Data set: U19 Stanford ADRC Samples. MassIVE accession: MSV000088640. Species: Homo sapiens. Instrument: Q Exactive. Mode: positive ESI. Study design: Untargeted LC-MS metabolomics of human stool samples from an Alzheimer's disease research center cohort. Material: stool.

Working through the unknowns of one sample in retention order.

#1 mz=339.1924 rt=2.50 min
57.070 1
70.066 3 C4H8N+
83.049 1
84.081 4 C5H10N+
85.065 2
86.097 2 C5H12N+
91.892 1
99.044 1
123.081 1
126.055 4 C6H8NO2+
126.092 1
130.087 2 C6H12NO2+
136.076 1
164.071 1
192.102 39 C11H14NO2+
193.107 3
194.118 8 C11H16NO2+
210.113 16 C11H16NO3+
211.117 1
211.145 3 C11H19N2O2+
255.134 28 C12H19N2O4+ loss of C5H8O
256.138 3
279.171 1
321.131 3
321.182 4 C17H25N2O4+ loss of H2O
322.177 4
323.148 1
339.193 100 C17H27N2O5+ (precursor)
-> Ion formula probably C17H27N2O5+.

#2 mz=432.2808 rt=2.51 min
87.044 5 C4H7O2+
89.060 100 C4H9O2+ (piece *CCOCCO)
90.063 4
131.071 2
133.086 59 C6H13O3+ (piece *CCOCCOCCO)
134.089 4
177.112 13 C8H17O4+ (piece *CCOCCOCCOCCO)
415.254 8 C18H39O10+ loss of NH3
-> [M+NH4]+ of C18H38O10, probably Nonaethylene glycol, OCCOCCOCCOCCOCCOCCOCCOCCOCCO. Likely class: Organooxygen compounds.
Possible structures for C18H38O10 [M+NH4]+ (probability): Nonaethylene glycol, OCCOCCOCCOCCOCCOCCOCCOCCOCCO, p=88% | none of these, p=12%

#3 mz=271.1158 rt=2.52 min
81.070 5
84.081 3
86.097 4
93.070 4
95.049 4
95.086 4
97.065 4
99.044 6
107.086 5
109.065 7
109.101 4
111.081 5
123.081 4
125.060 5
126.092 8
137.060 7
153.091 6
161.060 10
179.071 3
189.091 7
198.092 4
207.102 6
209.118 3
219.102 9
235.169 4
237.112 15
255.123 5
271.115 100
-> Low-mass fragments fit 126.092 C7H12NO+, 111.081 C7H11O+, 109.101 C8H13+, 109.065 C7H9O+, 107.086 C8H11+, 99.044 C5H7O2+, 97.065 C6H9O+, 95.086 C7H11+, 95.049 C6H7O+, 93.070 C7H9+, 86.097 C5H12N+, 84.081 C5H10N+, 81.070 C6H9+. No formula scored well. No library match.

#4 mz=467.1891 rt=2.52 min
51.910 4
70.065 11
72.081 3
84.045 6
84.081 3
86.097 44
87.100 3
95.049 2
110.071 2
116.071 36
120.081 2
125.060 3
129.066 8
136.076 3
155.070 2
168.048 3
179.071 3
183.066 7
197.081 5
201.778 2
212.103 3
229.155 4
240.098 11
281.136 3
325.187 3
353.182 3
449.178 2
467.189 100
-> Ranked ion formulas (unconfirmed): C19H27N6O8+ (score 0.52, explains 90%). If right, neutral C19H26N6O8, [M+H]+. If C19H27N6O8+: assigned ions: 449.178 C19H25N6O7+, 353.182 C16H25N4O5+, 325.187 C15H25N4O4+, 240.098 C10H14N3O4+, 229.155 C11H21N2O3+, 212.103 C9H14N3O3+, 197.081 C10H13O4+, 183.066 C9H11O4+, 179.071 C10H11O3+, 155.070 C8H11O3+, 136.076 C8H10NO+, 129.066 C5H9N2O2+, 125.060 C7H9O2+, 120.081 C8H10N+, 116.071 C5H10NO2+, 110.071 C5H8N3+, 95.049 C6H7O+, 86.097 C5H12N+, 84.081 C5H10N+, 84.045 C4H6NO+, 72.081 C4H10N+, 70.065 C4H8N+. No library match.

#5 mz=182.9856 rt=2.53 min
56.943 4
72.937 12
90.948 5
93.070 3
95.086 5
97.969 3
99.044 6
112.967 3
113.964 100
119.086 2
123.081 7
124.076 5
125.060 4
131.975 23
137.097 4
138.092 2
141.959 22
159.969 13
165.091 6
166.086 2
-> Reads as inorganic or metal-containing ion.

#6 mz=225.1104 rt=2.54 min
71.049 8 C4H7O+
85.065 8 C5H9O+
93.070 17 C7H9+
95.049 8 C6H7O+
95.086 7 C7H11+
99.044 31 C5H7O2+
107.086 12 C8H11+
109.065 10 C7H9O+
119.086 13 C9H11+
121.065 9 C8H9O+
121.101 12 C9H13+
123.081 32 C8H11O+
125.060 7 C7H9O2+
125.096 12 C8H13O+
133.101 10 C10H13+ loss of H5NaO4
141.091 7 C8H13O2+ loss of C2H5NaO2
143.107 7 C8H15O2+ loss of C2H3NaO2
149.096 19 C10H13O+ loss of H5NaO3
151.112 12 C10H15O+ loss of H3NaO3
153.091 9 C9H13O2+ loss of CH5NaO2
161.096 8
161.133 10
165.055 10
167.071 7
167.107 10 C10H15O2+ loss of H3NaO2
207.139 12
209.154 13
225.110 100 C10H18NaO4+ (precursor)
-> Ion formula probably C10H18NaO4+. The call may need more than this one scan.

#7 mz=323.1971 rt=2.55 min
67.055 2 C5H7+
71.086 5 C5H11+
84.081 28 C5H10N+
85.065 3 C5H9O+
85.084 2
86.097 5 C5H12N+
95.049 1
96.044 9 C5H6NO+
99.044 1
99.081 3 C6H11O+
102.091 2 C5H12NO+
116.107 3 C6H14NO+
121.101 2 C9H13+
123.081 1
124.076 2 C7H10NO+
125.096 1
130.087 39 C6H12NO2+
131.090 3
166.159 3 C11H20N+
167.107 1
180.102 2 C10H14NO2+
181.097 11 C9H13N2O2+
182.155 1
225.123 4 C11H17N2O3+ loss of C6H10O
228.160 5 C12H22NO3+ loss of C5H5NO
232.097 5
305.136 1
323.197 100 C17H27N2O4+ (precursor)
-> Ion formula probably C17H27N2O4+. The call may need more than this one scan.

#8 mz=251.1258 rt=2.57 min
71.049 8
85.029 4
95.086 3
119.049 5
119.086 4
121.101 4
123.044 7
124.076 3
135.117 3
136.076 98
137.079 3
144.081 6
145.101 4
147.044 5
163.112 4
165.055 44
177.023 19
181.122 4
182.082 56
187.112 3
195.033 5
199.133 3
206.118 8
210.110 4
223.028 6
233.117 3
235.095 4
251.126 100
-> Ion formula probably C12H20NaO4+. This scan alone may not settle the call.

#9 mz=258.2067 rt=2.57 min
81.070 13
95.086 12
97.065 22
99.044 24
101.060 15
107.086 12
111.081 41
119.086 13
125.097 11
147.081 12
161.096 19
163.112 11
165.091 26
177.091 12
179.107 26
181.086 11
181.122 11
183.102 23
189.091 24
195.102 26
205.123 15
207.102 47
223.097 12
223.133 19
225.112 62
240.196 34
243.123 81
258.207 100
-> The ion is C14H28NO3+. This scan alone may not settle the call. Much of the strong signal is not assigned to this ion.

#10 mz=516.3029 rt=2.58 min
69.034 18 C4H5O+
73.029 5 C3H5O2+
81.034 3
83.049 9 C5H7O+
87.044 45 C4H7O2+
89.060 100 C4H9O2+
90.063 2
95.049 4 C6H7O+
99.044 36 C5H7O2+
107.071 3
111.044 26 C6H7O2+
125.060 9 C7H9O2+
129.055 5 C6H9O3+
131.071 7 C6H11O3+
133.086 50 C6H13O3+
134.090 3
137.060 5 C8H9O2+
151.097 6 C6H15O4+
155.071 19 C8H11O3+
173.081 6 C8H13O4+
175.097 4 C8H15O4+
177.112 7 C8H17O4+
195.123 6 C8H19O5+
199.097 3
261.134 3
287.149 4
305.160 4
499.275 7 C22H43O12+ loss of NH3
-> Ion formula probably C22H46NO12+.
Possible structures for C22H42O12 [M+NH4]+ (probability): OCCOCCOCCOCCOC1COC2C(OCCOCCOCCOCCO)COC12, p=28% | O=C(CCCCC(=O)OCCOCCOCCOCCO)OCCOCCOCCOCCO, p=6% | OCCOCCOCCOCCOCCOC1COC2C(OCCOCCOCCO)COC12 (in silico), p=3% | none of these, p=63%

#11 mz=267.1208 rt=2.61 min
55.055 9 C4H7+
69.070 6 C5H9+
83.086 50 C6H11+
84.089 5
93.070 4 C7H9+
107.086 3
111.081 31 C7H11O+
121.065 3
121.101 9 C9H13+
125.060 3
129.091 7 C7H13O2+
131.086 3
139.076 8 C8H11O2+
139.112 3
149.096 7 C10H13O+
157.086 37 C8H13O3+
158.090 4
167.107 13 C10H15O2+
175.097 56 C8H15O4+ loss of C4H5NaO
176.100 8
185.118 11 C10H17O3+ loss of C2H3NaO2
195.102 4 C11H15O3+ loss of CH5NaO2
213.113 92 C11H17O4+ loss of CH3NaO
214.116 18
231.123 83 C11H19O5+ loss of CHNa
232.126 18
249.148 4
267.121 100 C12H20NaO5+ (precursor)
-> Ion C12H20NaO5+, likely [M+Na]+ of C12H20O5; structure open.

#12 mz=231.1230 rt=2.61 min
55.055 22 C4H7+
57.034 11 C3H5O+
67.055 4
69.070 14 C5H9+
72.081 12
79.054 4 C6H7+
83.086 100 C6H11+
84.089 6
86.097 4
93.070 8 C7H9+
95.086 7 C7H11+
111.081 53 C7H11O+
112.084 4
121.065 5 C8H9O+
121.101 6 C9H13+
129.091 13 C7H13O2+
133.102 4 C10H13+ loss of CH6O5
135.117 29 C10H15+ loss of CH4O5
136.121 4
139.076 11 C8H11O2+ loss of C3H8O3
149.096 4 C10H13O+ loss of CH6O4
157.086 40 C8H13O3+ loss of C3H6O2
167.107 4
175.097 65 C8H15O4+ loss of C3H4O
176.100 5
213.112 42 C11H17O4+ loss of H2O
214.116 6
231.123 45 C11H19O5+ (precursor)
-> Ion C11H19O5+, likely [M+H]+ of C11H18O5; structure open.
Possible structures for C11H18O5 [M+H]+ (probability): 8-(oxiran-2-ylmethoxy)-8-oxooctanoic acid, O=C(O)CCCCCCC(=O)OCC1CO1, p=28% | none of these, p=72%

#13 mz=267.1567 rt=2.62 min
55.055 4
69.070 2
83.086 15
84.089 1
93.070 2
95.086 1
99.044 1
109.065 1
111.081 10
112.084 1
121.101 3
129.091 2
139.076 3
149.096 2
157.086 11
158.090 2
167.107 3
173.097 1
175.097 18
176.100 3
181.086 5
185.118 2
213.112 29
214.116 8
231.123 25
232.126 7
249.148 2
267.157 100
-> Ion C13H24NaO4+, likely [M+Na]+ of C13H24O4; structure open.

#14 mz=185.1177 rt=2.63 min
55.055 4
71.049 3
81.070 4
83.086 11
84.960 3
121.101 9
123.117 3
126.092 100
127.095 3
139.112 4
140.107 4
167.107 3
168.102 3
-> Ion C10H17O3+, likely [M+H]+ of C10H16O3; structure open. Much of the strong signal is not assigned to this ion.

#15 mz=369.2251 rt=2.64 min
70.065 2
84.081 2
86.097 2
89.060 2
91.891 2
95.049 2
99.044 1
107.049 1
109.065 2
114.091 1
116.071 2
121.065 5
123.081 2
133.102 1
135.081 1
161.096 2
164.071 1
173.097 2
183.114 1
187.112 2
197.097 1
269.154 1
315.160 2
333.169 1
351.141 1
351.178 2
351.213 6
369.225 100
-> Low-mass fragments fit 135.081 C9H11O+, 133.102 C10H13+, 123.081 C8H11O+, 121.065 C8H9O+, 116.071 C5H10NO2+, 114.091 C6H12NO+, 109.065 C7H9O+, 107.049 C7H7O+, 99.044 C5H7O2+, 95.049 C6H7O+, 89.060 C4H9O2+, 86.097 C5H12N+, 84.081 C5H10N+, 70.065 C4H8N+. No formula scored well. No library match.

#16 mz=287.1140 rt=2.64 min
97.065 4 C6H9O+
99.044 6 C5H7O2+
101.060 3 C5H9O2+
109.065 3 C7H9O+
123.081 3 C8H11O+
125.060 3 C7H9O2+
127.076 3 C7H11O2+
135.081 3 C9H11O+
153.091 3
163.075 5 C10H11O2+
167.070 8 C9H11O3+
167.107 3
172.087 7 C10H10N3+
173.108 8 C11H13N2+
175.112 3 C12H15O+
193.086 4 C11H13O3+ loss of C3H2N4
195.102 5
207.138 4
213.113 3
216.077 3 C11H10N3O2+ loss of C3H5NO
235.096 4 C11H13N3O3+•
243.088 24 C12H11N4O2+ loss of C2H4O
244.108 7 C13H14N3O2+ loss of HNCO
251.128 3
253.107 7
253.144 4
271.117 3
287.114 100 C14H15N4O3+ (precursor)
-> [M+H]+ of C14H14N4O3, probably 10-(2-hydroxyethyl)-7,8-dimethylbenzo[g]pteridine-2,4-dione, Cc1cc2nc3c(=O)[nH]c(=O)nc-3n(CCO)c2cc1C.
Possible structures for C14H14N4O3 [M+H]+ (probability): 10-(2-hydroxyethyl)-7,8-dimethylbenzo[g]pteridine-2,4-dione, Cc1cc2nc3c(=O)[nH]c(=O)nc-3n(CCO)c2cc1C, p=71% | none of these, p=29%

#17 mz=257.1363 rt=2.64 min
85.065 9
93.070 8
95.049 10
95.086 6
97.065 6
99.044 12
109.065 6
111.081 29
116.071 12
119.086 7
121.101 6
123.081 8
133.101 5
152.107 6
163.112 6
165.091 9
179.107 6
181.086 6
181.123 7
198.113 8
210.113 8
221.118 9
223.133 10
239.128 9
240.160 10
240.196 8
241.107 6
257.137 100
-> Low-mass fragments fit 152.107 C9H14NO+, 133.101 C10H13+, 121.101 C9H13+, 119.086 C9H11+, 95.086 C7H11+, 93.070 C7H9+, 85.065 C5H9O+. No formula scored well. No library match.

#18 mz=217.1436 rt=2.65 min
55.055 38 C4H7+
57.034 18 C3H5O+
67.055 16 C5H7+
69.070 12 C5H9+
79.054 25 C6H7+
81.070 19 C6H9+
83.086 19 C6H11+
95.086 17 C7H11+
97.101 58 C7H13+
99.044 21 C5H7O2+
105.070 15 C8H9+
107.086 36 C8H11+
109.101 13 C8H13+
119.086 19 C9H11+ loss of C2H10O4
123.081 47 C8H11O+ loss of C3H10O3
125.096 38 C8H13O+ loss of C3H8O3
135.081 13 C9H11O+ loss of C2H10O3
137.096 31 C9H13O+ loss of C2H8O3
151.076 100 C9H11O2+ loss of C2H10O2
153.091 38 C9H13O2+ loss of C2H8O2
155.107 23 C9H15O2+ loss of C2H6O2
165.091 30 C10H13O2+ loss of CH8O2
181.086 16
183.102 81 C10H15O3+ loss of CH6O
199.123 63
200.128 13
201.113 14 C10H17O4+ loss of CH4
217.143 51 C11H21O4+ (precursor)
-> A weak lead: MG 8:1, C11H20O4, [M+H]+.

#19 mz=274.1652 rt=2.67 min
84.081 40 C5H10N+
93.070 26 C7H9+
95.049 50 C6H7O+
95.086 28 C7H11+
99.044 38 C5H7O2+
100.076 26 C5H10NO+
101.060 28 C5H9O2+
109.065 28 C7H9O+
109.102 23 C8H13+
111.081 48 C7H11O+
127.076 28 C7H11O2+
130.087 57 C6H12NO2+
153.091 44 C9H13O2+
161.097 26 C11H13O+
172.112 70 C12H14N+
181.087 29 C10H13O3+ loss of C3H11NO2
192.074 34
195.102 36 C11H15O3+ loss of C2H9NO2
209.118 61 C12H17O3+ loss of CH7NO2
210.085 74
211.087 31
215.128 32 C11H19O4+ loss of C2H5NO
220.069 36
221.117 56 C13H17O3+ loss of 2 H2O + NH3
229.134 39
238.080 25
239.128 100 C13H19O4+ loss of H2O + NH3
241.108 24
-> Ion formula probably C13H24NO5+.
